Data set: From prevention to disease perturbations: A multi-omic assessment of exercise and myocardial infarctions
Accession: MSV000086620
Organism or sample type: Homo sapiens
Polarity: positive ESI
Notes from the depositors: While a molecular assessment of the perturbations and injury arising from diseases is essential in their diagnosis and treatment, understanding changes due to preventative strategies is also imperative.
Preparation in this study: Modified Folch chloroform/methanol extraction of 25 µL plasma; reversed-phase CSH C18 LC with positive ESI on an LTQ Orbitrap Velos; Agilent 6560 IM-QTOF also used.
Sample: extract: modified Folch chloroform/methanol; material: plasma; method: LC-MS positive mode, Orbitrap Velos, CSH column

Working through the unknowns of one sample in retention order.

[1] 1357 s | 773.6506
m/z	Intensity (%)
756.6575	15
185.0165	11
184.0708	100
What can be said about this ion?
Ion formula C44H90N2O6P+; adduct and structure open.

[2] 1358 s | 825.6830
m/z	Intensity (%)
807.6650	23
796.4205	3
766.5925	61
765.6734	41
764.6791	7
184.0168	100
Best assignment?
Ion formula C48H94N2O6P+; adduct and structure open. A better scan would help confirm this.

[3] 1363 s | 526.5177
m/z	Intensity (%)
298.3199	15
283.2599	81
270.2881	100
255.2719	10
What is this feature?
Ion formula C33H68NO3+; adduct and structure open. A better scan would help confirm this.

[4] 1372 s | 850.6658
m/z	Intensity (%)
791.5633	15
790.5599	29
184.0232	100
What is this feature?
Tentative composition C50H93NO7P+. A better scan would help confirm this.

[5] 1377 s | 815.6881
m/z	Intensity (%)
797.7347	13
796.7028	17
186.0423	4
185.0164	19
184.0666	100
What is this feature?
Tentative composition C47H94N2O6P+. The selected precursor is its M+2 isotope peak.

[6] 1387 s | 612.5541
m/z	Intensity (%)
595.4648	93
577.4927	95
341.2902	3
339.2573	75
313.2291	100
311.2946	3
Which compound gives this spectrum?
Tentative composition C37H74NO5+. A better scan would help confirm this. Much of the strong signal is not assigned to this ion.

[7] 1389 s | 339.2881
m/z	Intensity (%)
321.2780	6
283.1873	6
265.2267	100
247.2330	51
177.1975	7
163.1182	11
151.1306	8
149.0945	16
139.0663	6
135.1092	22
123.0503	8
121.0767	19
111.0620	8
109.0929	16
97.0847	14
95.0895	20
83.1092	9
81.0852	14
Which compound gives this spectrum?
Ion formula C21H39O3+; adduct and structure open. A better scan would help confirm this. Much of the strong signal is not assigned to this ion.

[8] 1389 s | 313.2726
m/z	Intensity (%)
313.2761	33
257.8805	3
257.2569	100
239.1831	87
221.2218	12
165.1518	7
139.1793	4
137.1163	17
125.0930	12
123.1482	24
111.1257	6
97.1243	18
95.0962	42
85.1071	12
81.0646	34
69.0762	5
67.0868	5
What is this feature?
Ion formula C19H37O3+; adduct and structure open. A better scan would help confirm this. Much of the strong signal is not assigned to this ion.

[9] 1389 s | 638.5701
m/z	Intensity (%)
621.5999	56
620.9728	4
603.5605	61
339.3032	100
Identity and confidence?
Ion formula C39H76NO5+; adduct and structure open. Likely class: Glycerolipids. A better scan would help confirm this.
Annotated peaks: 339.3032 C25H39+; 603.5605 C39H73NO3+•

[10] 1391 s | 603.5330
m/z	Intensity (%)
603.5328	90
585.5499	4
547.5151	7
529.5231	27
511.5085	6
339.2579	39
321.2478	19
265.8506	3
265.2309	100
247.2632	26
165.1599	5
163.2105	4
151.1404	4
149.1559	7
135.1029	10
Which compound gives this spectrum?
Tentative composition C39H71O4+. A better scan would help confirm this. Much of the strong signal is not assigned to this ion.

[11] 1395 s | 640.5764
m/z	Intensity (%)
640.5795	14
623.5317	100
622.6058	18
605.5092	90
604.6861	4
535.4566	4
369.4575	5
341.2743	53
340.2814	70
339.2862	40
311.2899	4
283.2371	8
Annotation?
Tentative composition C39H76NO5+. The selected precursor is its M+2 isotope peak.

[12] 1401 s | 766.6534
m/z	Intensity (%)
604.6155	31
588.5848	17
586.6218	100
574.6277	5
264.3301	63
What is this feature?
Ion formula C46H88NO7+; adduct and structure open. A better scan would help confirm this.

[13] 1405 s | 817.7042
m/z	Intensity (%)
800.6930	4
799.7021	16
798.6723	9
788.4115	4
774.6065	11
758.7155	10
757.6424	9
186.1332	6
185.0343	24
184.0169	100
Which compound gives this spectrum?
Tentative composition C47H96N2O6P+. The selected precursor is its M+2 isotope peak.

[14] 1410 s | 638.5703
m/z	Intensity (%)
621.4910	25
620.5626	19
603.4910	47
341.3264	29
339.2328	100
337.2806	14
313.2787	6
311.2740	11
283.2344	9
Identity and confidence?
Tentative composition C39H76NO5+.

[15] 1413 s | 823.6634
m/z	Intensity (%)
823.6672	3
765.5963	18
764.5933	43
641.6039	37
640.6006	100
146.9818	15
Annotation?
C46H93N2NaO6P+; most likely C46H93N2O6P as [M+Na]+. No structure assigned. Likely class: Sphingolipids.
Annotated peaks: 146.9818 C2H5NaO4P+; 764.5933 C43H84NNaO6P+ loss of C3H9N; 823.6672 C46H93N2NaO6P+ (precursor)

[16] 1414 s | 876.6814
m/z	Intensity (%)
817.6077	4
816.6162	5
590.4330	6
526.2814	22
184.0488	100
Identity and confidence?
Tentative composition C52H95NO7P+. Likely class: Glycerophospholipids. A better scan would help confirm this.
Annotated peaks: 590.4330 C35H61NO4P+

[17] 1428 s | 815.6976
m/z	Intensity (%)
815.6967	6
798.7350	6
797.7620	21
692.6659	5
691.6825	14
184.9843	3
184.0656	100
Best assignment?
Tentative composition C47H96N2O6P+.

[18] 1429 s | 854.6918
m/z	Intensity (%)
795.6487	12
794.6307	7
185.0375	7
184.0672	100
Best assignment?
Tentative composition C50H95NO7P+. The selected precursor is its M+2 isotope peak.

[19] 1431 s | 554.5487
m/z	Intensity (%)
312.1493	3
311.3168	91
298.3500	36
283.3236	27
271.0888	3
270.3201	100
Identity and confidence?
Tentative composition C35H72NO3+. A better scan would help confirm this.

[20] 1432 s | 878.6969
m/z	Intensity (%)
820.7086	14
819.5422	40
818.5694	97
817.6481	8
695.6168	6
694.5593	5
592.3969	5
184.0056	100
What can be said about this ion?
Tentative composition C52H97NO7P+. A better scan would help confirm this.

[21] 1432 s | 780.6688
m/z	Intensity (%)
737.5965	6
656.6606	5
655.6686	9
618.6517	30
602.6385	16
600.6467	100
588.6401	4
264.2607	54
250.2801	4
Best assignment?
Ion formula C47H90NO7+; adduct and structure open. A better scan would help confirm this.

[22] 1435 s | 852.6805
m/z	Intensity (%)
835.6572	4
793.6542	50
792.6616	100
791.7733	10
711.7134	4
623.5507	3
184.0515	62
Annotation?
Tentative composition C50H95NO7P+. A better scan would help confirm this.
Annotated peaks: 792.6616 C48H91NO5P+ loss of C2H4O2

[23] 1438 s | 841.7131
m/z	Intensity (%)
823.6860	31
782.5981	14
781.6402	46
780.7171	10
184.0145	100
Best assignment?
Tentative composition C49H98N2O6P+. A better scan would help confirm this.

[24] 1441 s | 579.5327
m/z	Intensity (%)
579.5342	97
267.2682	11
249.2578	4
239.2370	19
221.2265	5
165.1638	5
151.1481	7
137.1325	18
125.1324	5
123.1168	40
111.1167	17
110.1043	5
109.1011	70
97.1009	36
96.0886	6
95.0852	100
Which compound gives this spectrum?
Tentative composition C37H71O4+.
Annotated peaks: 95.0852 C7H11+; 97.1009 C7H13+; 109.1011 C8H13+; 111.1167 C8H15+; 123.1168 C9H15+; 125.1324 C9H17+; 137.1325 C10H17+; 151.1481 C11H19+; 165.1638 C12H21+; 221.2265 C16H29+; 239.2370 C16H31O+; 249.2578 C18H33+; 267.2682 C18H35O+; 579.5342 C37H71O4+ (precursor)

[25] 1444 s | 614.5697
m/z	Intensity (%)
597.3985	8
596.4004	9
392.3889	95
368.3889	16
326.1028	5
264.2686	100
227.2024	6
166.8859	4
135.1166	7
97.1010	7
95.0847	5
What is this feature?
Tentative composition C37H76NO5+.
Annotated peaks: 95.0847 C7H11+; 97.1010 C7H13+; 135.1166 C10H15+; 264.2686 C18H34N+; 368.3889 C24H50NO+
